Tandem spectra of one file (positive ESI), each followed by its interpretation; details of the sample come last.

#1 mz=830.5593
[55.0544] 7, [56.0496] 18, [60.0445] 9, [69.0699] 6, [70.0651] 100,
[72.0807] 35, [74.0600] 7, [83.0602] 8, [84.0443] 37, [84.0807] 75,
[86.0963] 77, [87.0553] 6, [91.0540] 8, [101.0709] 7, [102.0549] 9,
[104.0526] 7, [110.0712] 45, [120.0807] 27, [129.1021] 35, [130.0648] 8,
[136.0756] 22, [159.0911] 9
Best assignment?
Low-mass fragments fit 159.0911 C10H11N2+, 136.0756 C8H10NO+, 130.0648 C9H8N+, 129.1021 C6H13N2O+, 120.0807 C8H10N+, 110.0712 C5H8N3+, 102.0549 C4H8NO2+, 101.0709 C4H9N2O+, 91.0540 C7H7+, 87.0553 C3H7N2O+, 86.0963 C5H12N+, 84.0807 C5H10N+, 84.0443 C4H6NO+, 83.0602 C4H7N2+, 74.0600 C3H8NO+, 72.0807 C4H10N+, 70.0651 C4H8N+, 69.0699 C5H9+, 60.0445 C2H6NO+, 56.0496 C3H6N+, 55.0544 C4H7+. Eluted at 5.0 min.

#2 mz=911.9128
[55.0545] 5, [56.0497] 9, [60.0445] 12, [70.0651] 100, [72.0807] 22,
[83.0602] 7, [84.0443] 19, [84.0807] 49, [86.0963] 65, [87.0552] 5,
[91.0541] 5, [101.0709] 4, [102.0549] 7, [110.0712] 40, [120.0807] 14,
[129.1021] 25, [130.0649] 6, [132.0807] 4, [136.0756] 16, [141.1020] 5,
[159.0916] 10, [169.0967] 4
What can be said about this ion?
Low-mass fragments fit 159.0916 C10H11N2+, 141.1020 C7H13N2O+, 136.0756 C8H10NO+, 130.0649 C9H8N+, 129.1021 C6H13N2O+, 120.0807 C8H10N+, 110.0712 C5H8N3+, 102.0549 C4H8NO2+, 91.0541 C7H7+, 87.0552 C3H7N2O+, 86.0963 C5H12N+, 84.0807 C5H10N+, 84.0443 C4H6NO+, 83.0602 C4H7N2+, 72.0807 C4H10N+, 70.0651 C4H8N+, 60.0445 C2H6NO+, 56.0497 C3H6N+. Eluted at 5.0 min.

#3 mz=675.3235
[55.0544] 43 (C4H7+), [70.0651] 50 (C4H8N+), [72.0807] 39 (C4H10N+), [83.0854] 26 (C6H11+), [84.0441] 22 (C4H6NO+),
[84.0807] 62 (C5H10N+), [86.0964] 67 (C5H12N+), [110.0709] 19 (C5H8N3+), [120.0808] 33 (C8H10N+), [124.0757] 100 (C7H10NO+),
[126.0914] 32 (C7H12NO+), [129.1021] 28 (C6H13N2O+), [136.0758] 38 (C8H10NO+), [180.1021] 32 (C10H14NO2+), [209.1281] 30 (C11H17N2O2+),
[324.1062] 44, [405.2002] 17 (C21H29N2O6+), [514.2175] 28 (C26H32N3O8+), [532.2278] 29 (C26H34N3O9+), [639.2943] 16,
[657.3146] 41 (C33H45N4O10+ (H2O lost)), [675.3192] 24 (C33H47N4O11+ (precursor))
Best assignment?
Tentative composition C33H47N4O11+. Another ion of the same compound would help confirm this. Eluted at 5.1 min.

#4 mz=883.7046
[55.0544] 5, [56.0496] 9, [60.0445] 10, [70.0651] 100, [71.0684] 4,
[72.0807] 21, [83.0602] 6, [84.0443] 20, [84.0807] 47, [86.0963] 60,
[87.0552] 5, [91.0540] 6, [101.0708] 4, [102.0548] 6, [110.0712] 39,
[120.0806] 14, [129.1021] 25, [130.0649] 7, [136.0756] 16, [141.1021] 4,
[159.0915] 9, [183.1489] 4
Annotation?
Low-mass fragments fit 159.0915 C10H11N2+, 136.0756 C8H10NO+, 130.0649 C9H8N+, 129.1021 C6H13N2O+, 120.0806 C8H10N+, 110.0712 C5H8N3+, 102.0548 C4H8NO2+, 91.0540 C7H7+, 87.0552 C3H7N2O+, 86.0963 C5H12N+, 84.0807 C5H10N+, 84.0443 C4H6NO+, 83.0602 C4H7N2+, 72.0807 C4H10N+, 70.0651 C4H8N+, 60.0445 C2H6NO+, 56.0496 C3H6N+. Eluted at 5.0 min.

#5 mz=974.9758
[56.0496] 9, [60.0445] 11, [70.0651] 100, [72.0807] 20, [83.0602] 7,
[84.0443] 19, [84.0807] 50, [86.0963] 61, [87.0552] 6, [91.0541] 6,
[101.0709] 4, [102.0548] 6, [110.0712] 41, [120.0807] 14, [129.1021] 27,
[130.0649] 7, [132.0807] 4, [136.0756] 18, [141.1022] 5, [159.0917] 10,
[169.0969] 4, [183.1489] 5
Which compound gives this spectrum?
Low-mass fragments fit 159.0917 C10H11N2+, 141.1022 C7H13N2O+, 136.0756 C8H10NO+, 130.0649 C9H8N+, 129.1021 C6H13N2O+, 120.0807 C8H10N+, 110.0712 C5H8N3+, 102.0548 C4H8NO2+, 91.0541 C7H7+, 87.0552 C3H7N2O+, 86.0963 C5H12N+, 84.0807 C5H10N+, 84.0443 C4H6NO+, 83.0602 C4H7N2+, 72.0807 C4H10N+, 70.0651 C4H8N+, 60.0445 C2H6NO+, 56.0496 C3H6N+. Eluted at 5.0 min.

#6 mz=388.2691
[55.0544] 71 (C4H7+), [67.0543] 16 (C5H7+), [71.0855] 20 (C5H11+), [79.0541] 14 (C6H7+), [83.0490] 59 (C5H7O+),
[91.0541] 31 (C7H7+), [93.0698] 25 (C7H9+), [99.0804] 14 (C6H11O+), [101.0596] 100 (C5H9O2+), [105.0698] 17 (C8H9+),
[111.0439] 91 (C6H7O2+), [117.0697] 13 (C9H9+), [119.0855] 21 (C9H11+), [121.0646] 18 (C8H9O+), [129.0546] 39 (C6H9O3+),
[173.1322] 16 (C13H17+), [181.0857] 28 (C10H13O3+), [189.1636] 25 (C14H21+), [299.2000] 15 (C20H27O2+ (H11NO4 lost)), [317.2104] 80 (C20H29O3+ (H9NO3 lost)),
[335.2209] 56 (C20H31O4+ (2 H2O + NH3 lost)), [353.2314] 77 (C20H33O5+ (H2O + NH3 lost))
Identity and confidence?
Tentatively 6-keto-PGF1a, CCCCCC(O)C=CC1C(O)CC(O)C1CC(=O)CCCCC(=O)O (C20H34O6, [M+NH4]+). Likely class: Fatty Acyls. Eluted at 5.1 min.
Structure candidates for C20H34O6 [M+NH4]+, most likely first: 6-keto-PGF1a, CCCCCC(O)C=CC1C(O)CC(O)C1CC(=O)CCCCC(=O)O: 0.61 | CCCCCC(O)C=CC1C(O)CC2OC(C(O)CCCC(=O)O)CC21: 0.05 | CCCCCC=CCC(O)C=CC(O)C1CC(O)C(CCCC(=O)O)O1: 0.04 | not listed: 0.30

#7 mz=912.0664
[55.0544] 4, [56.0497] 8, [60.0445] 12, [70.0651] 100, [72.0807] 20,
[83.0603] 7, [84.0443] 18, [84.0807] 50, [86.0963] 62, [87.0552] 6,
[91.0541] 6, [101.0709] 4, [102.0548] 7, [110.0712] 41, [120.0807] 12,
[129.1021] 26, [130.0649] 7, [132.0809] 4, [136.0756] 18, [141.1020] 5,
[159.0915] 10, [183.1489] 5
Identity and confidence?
Low-mass fragments fit 159.0915 C10H11N2+, 136.0756 C8H10NO+, 130.0649 C9H8N+, 129.1021 C6H13N2O+, 120.0807 C8H10N+, 110.0712 C5H8N3+, 102.0548 C4H8NO2+, 91.0541 C7H7+, 87.0552 C3H7N2O+, 86.0963 C5H12N+, 84.0807 C5H10N+, 84.0443 C4H6NO+, 83.0603 C4H7N2+, 72.0807 C4H10N+, 70.0651 C4H8N+, 60.0445 C2H6NO+, 56.0497 C3H6N+. Eluted at 5.0 min.

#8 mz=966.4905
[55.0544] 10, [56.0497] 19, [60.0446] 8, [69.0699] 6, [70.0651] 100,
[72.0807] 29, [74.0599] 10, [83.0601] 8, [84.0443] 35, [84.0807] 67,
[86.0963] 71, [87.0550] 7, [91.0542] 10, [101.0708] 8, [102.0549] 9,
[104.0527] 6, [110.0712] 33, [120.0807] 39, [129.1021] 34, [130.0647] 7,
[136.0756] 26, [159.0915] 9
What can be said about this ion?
Low-mass fragments fit 159.0915 C10H11N2+, 136.0756 C8H10NO+, 130.0647 C9H8N+, 129.1021 C6H13N2O+, 120.0807 C8H10N+, 110.0712 C5H8N3+, 102.0549 C4H8NO2+, 101.0708 C4H9N2O+, 91.0542 C7H7+, 87.0550 C3H7N2O+, 86.0963 C5H12N+, 84.0807 C5H10N+, 84.0443 C4H6NO+, 83.0601 C4H7N2+, 74.0599 C3H8NO+, 72.0807 C4H10N+, 70.0651 C4H8N+, 69.0699 C5H9+, 60.0446 C2H6NO+, 56.0497 C3H6N+, 55.0544 C4H7+. Eluted at 5.1 min.

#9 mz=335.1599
[55.0545] 27 (C4H7+), [81.0697] 17 (C6H9+), [83.0491] 21 (C5H7O+), [101.0596] 25 (C5H9O2+), [111.0441] 18 (C6H7O2+),
[124.0756] 21 (C7H10NO+), [138.0910] 21 (C8H12NO+), [151.0750] 15 (C9H11O2+), [176.1067] 20 (C11H14NO+), [193.1334] 22 (C11H17N2O+),
[217.1335] 28 (C13H17N2O+), [229.1333] 36 (C14H17N2O+), [230.1167] 15 (C14H16NO2+), [257.1281] 100 (C15H17N2O2+ (C2H6O3 lost)), [258.1119] 48 (C15H16NO3+ (C2H7NO2 lost)),
[271.1434] 24 (C16H19N2O2+ (CH2O2 + H2O lost)), [275.1385] 48 (C15H19N2O3+ (C2H4O2 lost)), [285.1229] 72 (C16H17N2O3+ (CH6O2 lost)), [303.1340] 19 (C16H19N2O4+ (CH4O lost)), [317.1463] 86,
[318.1334] 44 (C17H20NO5+ (NH3 lost)), [335.1597] 95 (C17H23N2O5+ (precursor))
Best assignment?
Tentative composition C17H23N2O5+. Eluted at 5.0 min.

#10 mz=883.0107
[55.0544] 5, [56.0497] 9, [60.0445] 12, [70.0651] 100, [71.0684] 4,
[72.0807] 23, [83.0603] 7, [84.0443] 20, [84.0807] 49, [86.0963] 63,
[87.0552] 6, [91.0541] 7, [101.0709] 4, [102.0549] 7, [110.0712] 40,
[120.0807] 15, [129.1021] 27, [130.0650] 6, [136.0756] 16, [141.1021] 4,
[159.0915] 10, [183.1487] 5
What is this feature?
Low-mass fragments fit 159.0915 C10H11N2+, 136.0756 C8H10NO+, 130.0650 C9H8N+, 129.1021 C6H13N2O+, 120.0807 C8H10N+, 110.0712 C5H8N3+, 102.0549 C4H8NO2+, 91.0541 C7H7+, 87.0552 C3H7N2O+, 86.0963 C5H12N+, 84.0807 C5H10N+, 84.0443 C4H6NO+, 83.0603 C4H7N2+, 72.0807 C4H10N+, 70.0651 C4H8N+, 60.0445 C2H6NO+, 56.0497 C3H6N+, 55.0544 C4H7+. Eluted at 5.0 min.

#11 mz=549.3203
[81.0698] 8 (C6H9+), [93.0697] 6 (C7H9+), [95.0854] 7 (C7H11+), [105.0697] 7 (C8H9+), [107.0854] 8 (C8H11+),
[119.0855] 7 (C9H11+), [126.0218] 47 (C2H8NO3S+), [145.1010] 9 (C11H13+), [157.1011] 6 (C12H13+), [159.1166] 9 (C12H15+),
[171.1164] 9 (C13H15+), [185.1322] 6 (C14H17+), [197.1322] 13 (C15H17+), [199.1479] 10 (C15H19+), [213.1633] 9 (C16H21+),
[253.1945] 9 (C19H25+), [307.2413] 13, [335.2358] 9, [460.2508] 8 (C26H38NO4S+ (H11NO4 lost)), [478.2612] 100 (C26H40NO5S+ (H9NO3 lost)),
[496.2720] 18 (C26H42NO6S+ (2 H2O + NH3 lost)), [514.2825] 9 (C26H44NO7S+ (H2O + NH3 lost))
What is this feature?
Tentatively CC(CC(O)C(=O)NCCS(=O)(=O)O)C1CCC2C3C(O)CC4CC(O)CCC4(C)C3CC(O)C12C or a related isomer (C26H45NO8S, [M+NH4]+). Likely class: Steroids and steroid derivatives. Eluted at 5.0 min.
Structure candidates for C26H45NO8S [M+NH4]+, most likely first: CC(CC(O)C(=O)NCCS(=O)(=O)O)C1CCC2C3C(O)CC4CC(O)CCC4(C)C3CC(O)C12C: 0.25 | CC(CC(O)C(=O)NCCS(=O)(=O)O)C1CC(O)C2C3C(O)CC4CC(O)CCC4(C)C3CCC12C: 0.07 | not listed: 0.68

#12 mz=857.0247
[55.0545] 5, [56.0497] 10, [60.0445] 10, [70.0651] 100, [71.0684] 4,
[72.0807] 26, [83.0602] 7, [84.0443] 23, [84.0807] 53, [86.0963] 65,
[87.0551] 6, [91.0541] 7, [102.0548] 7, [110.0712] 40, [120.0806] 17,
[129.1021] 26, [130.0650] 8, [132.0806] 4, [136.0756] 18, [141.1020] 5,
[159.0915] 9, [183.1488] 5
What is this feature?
Low-mass fragments fit 159.0915 C10H11N2+, 141.1020 C7H13N2O+, 136.0756 C8H10NO+, 130.0650 C9H8N+, 129.1021 C6H13N2O+, 120.0806 C8H10N+, 110.0712 C5H8N3+, 102.0548 C4H8NO2+, 91.0541 C7H7+, 87.0551 C3H7N2O+, 86.0963 C5H12N+, 84.0807 C5H10N+, 84.0443 C4H6NO+, 83.0602 C4H7N2+, 72.0807 C4H10N+, 70.0651 C4H8N+, 60.0445 C2H6NO+, 56.0497 C3H6N+, 55.0545 C4H7+. Eluted at 5.0 min.

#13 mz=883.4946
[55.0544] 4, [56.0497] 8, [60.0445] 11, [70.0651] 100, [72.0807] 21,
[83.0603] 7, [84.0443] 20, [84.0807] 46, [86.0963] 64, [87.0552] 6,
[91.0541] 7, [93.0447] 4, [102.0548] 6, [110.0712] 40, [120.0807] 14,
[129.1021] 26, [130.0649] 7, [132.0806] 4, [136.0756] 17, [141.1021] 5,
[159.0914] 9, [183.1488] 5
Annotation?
Low-mass fragments fit 159.0914 C10H11N2+, 136.0756 C8H10NO+, 130.0649 C9H8N+, 129.1021 C6H13N2O+, 120.0807 C8H10N+, 110.0712 C5H8N3+, 102.0548 C4H8NO2+, 91.0541 C7H7+, 87.0552 C3H7N2O+, 86.0963 C5H12N+, 84.0807 C5H10N+, 84.0443 C4H6NO+, 83.0603 C4H7N2+, 72.0807 C4H10N+, 70.0651 C4H8N+, 60.0445 C2H6NO+, 56.0497 C3H6N+. Eluted at 5.0 min.

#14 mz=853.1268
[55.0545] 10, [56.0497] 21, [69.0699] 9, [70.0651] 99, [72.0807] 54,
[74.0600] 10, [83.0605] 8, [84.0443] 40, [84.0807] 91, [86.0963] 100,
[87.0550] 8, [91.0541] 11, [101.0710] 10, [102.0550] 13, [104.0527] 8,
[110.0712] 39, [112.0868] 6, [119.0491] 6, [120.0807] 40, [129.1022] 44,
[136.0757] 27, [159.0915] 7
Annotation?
Low-mass fragments fit 159.0915 C10H11N2+, 136.0757 C8H10NO+, 129.1022 C6H13N2O+, 120.0807 C8H10N+, 112.0868 C5H10N3+, 110.0712 C5H8N3+, 102.0550 C4H8NO2+, 101.0710 C4H9N2O+, 91.0541 C7H7+, 87.0550 C3H7N2O+, 86.0963 C5H12N+, 84.0807 C5H10N+, 84.0443 C4H6NO+, 83.0605 C4H7N2+, 74.0600 C3H8NO+, 72.0807 C4H10N+, 70.0651 C4H8N+, 69.0699 C5H9+, 56.0497 C3H6N+, 55.0545 C4H7+. Eluted at 5.1 min.

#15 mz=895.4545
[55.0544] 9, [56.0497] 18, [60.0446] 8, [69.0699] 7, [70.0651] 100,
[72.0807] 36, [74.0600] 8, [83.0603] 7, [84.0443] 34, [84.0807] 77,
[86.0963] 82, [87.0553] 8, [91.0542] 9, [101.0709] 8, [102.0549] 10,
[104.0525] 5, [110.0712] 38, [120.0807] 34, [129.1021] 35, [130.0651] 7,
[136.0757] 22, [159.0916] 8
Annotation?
Low-mass fragments fit 159.0916 C10H11N2+, 136.0757 C8H10NO+, 130.0651 C9H8N+, 129.1021 C6H13N2O+, 120.0807 C8H10N+, 110.0712 C5H8N3+, 102.0549 C4H8NO2+, 101.0709 C4H9N2O+, 91.0542 C7H7+, 87.0553 C3H7N2O+, 86.0963 C5H12N+, 84.0807 C5H10N+, 84.0443 C4H6NO+, 83.0603 C4H7N2+, 74.0600 C3H8NO+, 72.0807 C4H10N+, 70.0651 C4H8N+, 69.0699 C5H9+, 60.0446 C2H6NO+, 56.0497 C3H6N+, 55.0544 C4H7+. Eluted at 5.0 min.

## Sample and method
Sample origin: Mus musculus
Mass spectrometer: Q Exactive
Title: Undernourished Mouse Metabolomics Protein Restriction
